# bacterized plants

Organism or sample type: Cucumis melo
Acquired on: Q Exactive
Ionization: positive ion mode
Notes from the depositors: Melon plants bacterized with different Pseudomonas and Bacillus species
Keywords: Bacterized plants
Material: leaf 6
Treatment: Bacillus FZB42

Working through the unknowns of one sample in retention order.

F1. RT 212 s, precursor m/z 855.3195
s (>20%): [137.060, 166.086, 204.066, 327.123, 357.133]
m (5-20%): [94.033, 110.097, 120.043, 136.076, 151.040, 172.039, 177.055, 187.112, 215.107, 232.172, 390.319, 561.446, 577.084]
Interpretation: By mass alone: 136.076 C8H10NO+, 110.097 C7H12N+. No formula scored well. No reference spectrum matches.

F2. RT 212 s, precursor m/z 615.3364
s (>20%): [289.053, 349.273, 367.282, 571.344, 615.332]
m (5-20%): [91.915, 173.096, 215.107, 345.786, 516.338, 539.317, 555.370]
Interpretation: Likely formula C29H52O12 ([M+Na]+, ion C29H52NaO12+).
Fragment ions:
  m/z 173.096 C12H13O+
  m/z 215.107 C14H15O2+
  m/z 289.053 C9H14NaO9+
  m/z 367.282 C20H40NaO4+
  m/z 571.344 C28H52NaO10+ (CO2 lost)
  m/z 615.332 precursor

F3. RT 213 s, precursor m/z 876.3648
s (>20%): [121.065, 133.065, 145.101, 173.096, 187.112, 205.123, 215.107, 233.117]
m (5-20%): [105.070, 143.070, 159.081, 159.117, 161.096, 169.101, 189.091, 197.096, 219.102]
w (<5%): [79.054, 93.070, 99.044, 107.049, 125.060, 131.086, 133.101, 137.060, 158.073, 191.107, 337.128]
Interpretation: By mass alone: 169.101 C13H13+, 159.117 C12H15+, 145.101 C11H13+, 143.070 C7H11O3+, 121.065 C8H9O+, 105.070 C8H9+. No formula scored well. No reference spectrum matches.

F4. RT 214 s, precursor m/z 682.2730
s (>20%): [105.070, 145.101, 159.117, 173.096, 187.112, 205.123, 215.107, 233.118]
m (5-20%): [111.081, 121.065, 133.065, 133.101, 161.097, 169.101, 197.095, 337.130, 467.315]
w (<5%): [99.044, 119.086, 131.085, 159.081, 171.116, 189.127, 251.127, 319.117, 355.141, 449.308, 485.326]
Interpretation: By mass alone: 169.101 C13H13+, 159.117 C12H15+, 145.101 C11H13+, 133.101 C10H13+, 121.065 C8H9O+, 111.081 C7H11O+, 105.070 C8H9+. Tentative formulas, best first: C32H44NO15+, score 0.46. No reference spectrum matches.

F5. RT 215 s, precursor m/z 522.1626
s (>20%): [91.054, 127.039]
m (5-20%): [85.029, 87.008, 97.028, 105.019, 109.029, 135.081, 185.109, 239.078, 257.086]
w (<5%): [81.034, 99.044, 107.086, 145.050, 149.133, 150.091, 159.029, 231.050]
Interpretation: By mass alone: 135.081 C9H11O+, 127.039 C6H7O3+, 109.029 C6H5O2+, 105.019 C3H5O4+, 97.028 C5H5O2+, 91.054 C7H7+, 87.008 C3H3O3+, 85.029 C4H5O2+. Tentative formulas, best first: C24H28NO12+, score 0.49. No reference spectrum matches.

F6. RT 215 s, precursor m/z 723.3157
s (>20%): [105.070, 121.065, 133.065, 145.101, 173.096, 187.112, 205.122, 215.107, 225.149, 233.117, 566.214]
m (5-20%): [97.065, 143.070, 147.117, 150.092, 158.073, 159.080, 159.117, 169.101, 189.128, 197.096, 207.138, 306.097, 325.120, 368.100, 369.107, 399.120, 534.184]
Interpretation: By mass alone: 169.101 C13H13+, 159.117 C12H15+, 150.092 C9H12NO+, 147.117 C11H15+, 145.101 C11H13+, 143.070 C7H11O3+, 121.065 C8H9O+, 105.070 C8H9+, 97.065 C6H9O+. No formula scored well. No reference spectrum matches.

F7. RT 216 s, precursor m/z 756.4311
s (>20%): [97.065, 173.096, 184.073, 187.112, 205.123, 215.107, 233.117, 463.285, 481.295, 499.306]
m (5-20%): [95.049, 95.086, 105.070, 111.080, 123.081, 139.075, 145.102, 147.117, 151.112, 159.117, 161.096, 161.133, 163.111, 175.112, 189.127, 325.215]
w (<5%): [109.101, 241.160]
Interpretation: By mass alone: 161.133 C12H17+, 159.117 C12H15+, 147.117 C11H15+, 145.102 C11H13+, 123.081 C8H11O+, 111.080 C7H11O+, 105.070 C8H9+, 97.065 C6H9O+, 95.086 C7H11+, 95.049 C6H7O+. Tentative formulas, best first: C42H62NO11+, score 0.20. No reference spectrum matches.

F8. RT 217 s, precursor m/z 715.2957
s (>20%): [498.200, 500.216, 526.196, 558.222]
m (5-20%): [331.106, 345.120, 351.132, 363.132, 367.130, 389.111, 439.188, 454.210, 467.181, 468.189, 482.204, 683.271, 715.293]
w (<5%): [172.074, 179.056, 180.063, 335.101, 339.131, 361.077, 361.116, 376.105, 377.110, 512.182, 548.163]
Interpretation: Likely formula C36H44N4O10 ([M+Na]+, ion C36H44N4NaO10+).
Fragment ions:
  m/z 331.106 C18H16N2NaO3+
  m/z 389.111 C20H18N2NaO5+
  m/z 468.189 C26H27N3NaO4+
  m/z 498.200 C27H29N3NaO5+
  m/z 683.271 C35H40N4NaO9+ (CH4O lost)
  m/z 715.293 precursor

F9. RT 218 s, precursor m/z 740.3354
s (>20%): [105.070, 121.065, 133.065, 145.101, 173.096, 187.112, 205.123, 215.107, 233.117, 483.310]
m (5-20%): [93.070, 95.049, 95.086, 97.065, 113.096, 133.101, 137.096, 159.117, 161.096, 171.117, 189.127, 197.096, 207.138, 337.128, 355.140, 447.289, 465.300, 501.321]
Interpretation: Tentative formulas, best first: C32H54NO18+, score 0.87. The first would be C32H50O18 as [M+NH4]+. Under C32H54NO18+: assigned ions: 501.321 C30H45O6+, 483.310 C30H43O5+, 465.300 C30H41O4+, 447.289 C30H39O3+, 355.140 C17H23O8+, 337.128 C17H21O7+, 233.117 C14H17O3+, 215.107 C14H15O2+, 207.138 C13H19O2+, 205.123 C13H17O2+, 197.096 C14H13O+, 189.127 C13H17O+, 187.112 C13H15O+, 173.096 C12H13O+, 171.117 C13H15+, 161.096 C11H13O+, 159.117 C12H15+, 145.101 C11H13+, 137.096 C9H13O+, 133.101 C10H13+, 133.065 C9H9O+, 121.065 C8H9O+, 113.096 C7H13O+, 105.070 C8H9+, 97.065 C6H9O+, 95.086 C7H11+, 95.049 C6H7O+, 93.070 C7H9+. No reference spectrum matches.

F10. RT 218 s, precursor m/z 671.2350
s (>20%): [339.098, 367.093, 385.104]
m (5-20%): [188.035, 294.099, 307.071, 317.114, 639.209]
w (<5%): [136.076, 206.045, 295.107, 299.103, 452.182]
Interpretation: Best ion formula, uncertain: C35H35N4O10+.
Fragment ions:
  m/z 188.035 C10H6NO3+
  m/z 295.107 C17H15N2O3+
  m/z 307.071 C17H11N2O4+
  m/z 317.114 C16H17N2O5+
  m/z 339.098 C18H15N2O5+
  m/z 367.093 C19H15N2O6+
  m/z 385.104 C19H17N2O7+
  m/z 639.209 C34H31N4O9+ (CH4O lost)

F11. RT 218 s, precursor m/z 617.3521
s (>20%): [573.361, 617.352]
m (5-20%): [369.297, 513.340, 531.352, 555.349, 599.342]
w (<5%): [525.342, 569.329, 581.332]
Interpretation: Likely formula C29H54O12 ([M+Na]+, ion C29H54NaO12+).
Fragment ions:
  m/z 369.297 C20H42NaO4+
  m/z 531.352 C26H52NaO9+ (C3H2O3 lost)
  m/z 555.349 C28H52NaO9+ (CH2O3 lost)
  m/z 573.361 C28H54NaO10+ (CO2 lost)
  m/z 599.342 C29H52NaO11+ (H2O lost)
  m/z 617.352 precursor

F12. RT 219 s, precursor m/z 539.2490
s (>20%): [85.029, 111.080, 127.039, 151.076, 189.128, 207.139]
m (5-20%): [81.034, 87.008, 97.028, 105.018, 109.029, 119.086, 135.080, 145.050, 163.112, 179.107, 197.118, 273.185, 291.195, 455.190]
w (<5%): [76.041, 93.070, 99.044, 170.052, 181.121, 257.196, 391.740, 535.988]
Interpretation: Tentative formulas, best first: C27H39O11+, score 0.82. The first would be C27H38O11 as [M+H]+. Under C27H39O11+: assigned ions: 455.190 C22H31O10+, 291.195 C18H27O3+, 273.185 C18H25O2+, 207.139 C13H19O2+, 197.118 C11H17O3+, 189.128 C13H17O+, 179.107 C11H15O2+, 163.112 C11H15O+, 151.076 C9H11O2+, 145.050 C6H9O4+, 135.080 C9H11O+, 127.039 C6H7O3+, 119.086 C9H11+, 111.080 C7H11O+, 109.029 C6H5O2+, 105.018 C3H5O4+, 99.044 C5H7O2+, 97.028 C5H5O2+, 93.070 C7H9+, 87.008 C3H3O3+, 85.029 C4H5O2+, 81.034 C5H5O+. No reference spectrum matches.

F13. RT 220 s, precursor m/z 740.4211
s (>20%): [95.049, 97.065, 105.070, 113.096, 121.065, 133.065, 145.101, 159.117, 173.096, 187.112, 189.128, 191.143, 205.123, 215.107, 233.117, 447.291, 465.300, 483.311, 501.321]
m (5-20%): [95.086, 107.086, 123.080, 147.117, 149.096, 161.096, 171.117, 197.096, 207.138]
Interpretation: Tentatively Arvenin II, CC(=O)OC(C)(C)CCC(=O)C(C)(O)C1C(O)CC2(C)C3CC=C4C(CC(OC5OC(CO)C(O)C(O)C5O)C(=O)C4(C)C)C3(C)C(=O)CC12C or a related isomer (C38H58O13, [M+NH4]+). This scan alone may not settle the call.
Fragment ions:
  m/z 95.049 C6H7O+
  m/z 95.086 C7H11+
  m/z 97.065 C6H9O+
  m/z 105.070 C8H9+
  m/z 107.086 C8H11+
  m/z 113.096 C7H13O+
  m/z 121.065 C8H9O+
  m/z 123.080 C8H11O+
  m/z 133.065 C9H9O+
  m/z 145.101 C11H13+
  m/z 147.117 C11H15+
  m/z 149.096 C10H13O+
  m/z 159.117 C12H15+
  m/z 161.096 C11H13O+
  m/z 171.117 C13H15+
  m/z 173.096 C12H13O+
  m/z 187.112 C13H15O+
  m/z 189.128 C13H17O+
  m/z 191.143 C13H19O+
  m/z 197.096 C14H13O+
  m/z 205.123 C13H17O2+
  m/z 207.138 C13H19O2+
  m/z 215.107 C14H15O2+
  m/z 233.117 C14H17O3+
  m/z 483.311 C30H43O5+
  m/z 501.321 C30H45O6+

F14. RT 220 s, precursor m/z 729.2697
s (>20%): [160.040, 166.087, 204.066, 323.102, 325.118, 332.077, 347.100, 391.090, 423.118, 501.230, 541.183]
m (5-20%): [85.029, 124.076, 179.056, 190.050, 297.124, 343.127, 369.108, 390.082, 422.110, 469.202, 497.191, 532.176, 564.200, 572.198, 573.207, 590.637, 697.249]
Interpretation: By mass alone: 124.076 C7H10NO+, 85.029 C4H5O2+. No formula scored well. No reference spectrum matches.

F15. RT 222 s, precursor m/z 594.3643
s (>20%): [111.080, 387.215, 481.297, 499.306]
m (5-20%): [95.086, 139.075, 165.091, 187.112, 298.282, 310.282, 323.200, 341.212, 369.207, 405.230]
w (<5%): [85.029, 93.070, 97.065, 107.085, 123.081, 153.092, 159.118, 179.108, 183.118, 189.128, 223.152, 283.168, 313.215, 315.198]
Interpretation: Tentatively CC(=O)OC(C)(C)C=CC(=O)C(C)(O)C1C(O)CC2(C)C3C(O)C=C4C(CC(O)C(O)C4(C)C)C3(C)C(=O)CC12C or a related isomer (C32H48O9, [M+NH4]+).
Fragment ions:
  m/z 93.070 C7H9+
  m/z 95.086 C7H11+
  m/z 111.080 C7H11O+
  m/z 123.081 C8H11O+
  m/z 139.075 C8H11O2+
  m/z 165.091 C10H13O2+
  m/z 187.112 C13H15O+
  m/z 323.200 C22H27O2+
  m/z 341.212 C22H29O3+
  m/z 387.215 C23H31O5+
  m/z 481.297 C30H41O5+
  m/z 499.306 C30H43O6+ (C2H9NO3 lost)
Candidates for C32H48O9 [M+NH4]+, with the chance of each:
  CC(=O)OC(C)(C)C=CC(=O)C(C)(O)C1C(O)CC2(C)C3C(O)C=C4C(CC(O)C(O)C4(C)C)C3(C)C(=O)CC12C (0.34)
  CC(=O)OC1C(C(C)(O)C(=O)C=CC(C)(C)O)C2(C)CC(=O)C3(C)C4CC(O)C(O)C(C)(C)C4=CCC3C2(C)C1O (0.05)
  CC(=O)OC(C)(C)C=CC(=O)C(C)(O)C1C(O)CC2(C)C3CC=C(C(C)C)C(CC(=O)CO)C3(CO)C(=O)CC12C (0.04)
  CC(=O)OC1C(O)C(C(C)(O)C(=O)C=CC(C)(C)O)C2(C)CC(=O)C3(C)C4CC(O)C(O)C(C)(C)C4=CCC3C12C (0.04)
  not listed (0.53)
